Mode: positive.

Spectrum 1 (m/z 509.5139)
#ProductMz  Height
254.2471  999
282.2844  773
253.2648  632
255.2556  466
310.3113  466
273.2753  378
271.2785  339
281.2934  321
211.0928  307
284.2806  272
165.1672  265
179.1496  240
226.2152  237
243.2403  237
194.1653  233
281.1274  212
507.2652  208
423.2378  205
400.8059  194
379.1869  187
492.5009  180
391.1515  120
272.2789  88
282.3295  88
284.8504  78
Ion C32H65N2O2+, likely [M+H]+ of C32H64N2O2; structure open. Class: Fatty Acyls. A better scan would help confirm this. Eluted at 9.6 min.
Fragment ions: 226.2152 C14H28NO+; 253.2648 C16H33N2+; 254.2471 C16H32NO+; 271.2785 C16H35N2O+; 281.2934 C18H37N2+; 310.3113 C20H40NO+
Structure candidates for C32H64N2O2 [M+H]+, most likely first: N-[2-(tetradecanoylamino)ethyl]hexadecanamide, CCCCCCCCCCCCCCCC(=O)NCCNC(=O)CCCCCCCCCCCCC (0.41); none of these (0.59)

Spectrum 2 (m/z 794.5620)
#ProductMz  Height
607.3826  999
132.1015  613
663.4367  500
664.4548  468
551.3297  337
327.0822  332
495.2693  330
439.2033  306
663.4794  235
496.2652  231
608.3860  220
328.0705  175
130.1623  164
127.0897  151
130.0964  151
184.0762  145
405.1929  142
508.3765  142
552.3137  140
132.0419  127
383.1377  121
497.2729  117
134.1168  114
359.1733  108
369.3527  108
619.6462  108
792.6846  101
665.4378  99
Fragments with one fitting formula: 134.1168 C6H16NO2+, 130.0964 C5H12N3O+. Eluted at 9.6 min.

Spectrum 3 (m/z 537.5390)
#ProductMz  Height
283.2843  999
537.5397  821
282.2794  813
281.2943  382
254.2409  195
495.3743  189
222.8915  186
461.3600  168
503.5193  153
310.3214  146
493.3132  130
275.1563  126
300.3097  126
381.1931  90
Ion formula C34H69N2O2+; adduct and structure open. A better scan would help confirm this. Eluted at 9.7 min.

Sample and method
Species: Homo sapiens
Instrument: maXis
Preparation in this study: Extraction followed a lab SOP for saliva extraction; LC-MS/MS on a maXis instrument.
Study design: Cultures of human cells and their media were analysed by LC-MS on a maXis instrument.
Sample: method: maXis; material: cell culture
Data set: Human cell cultures
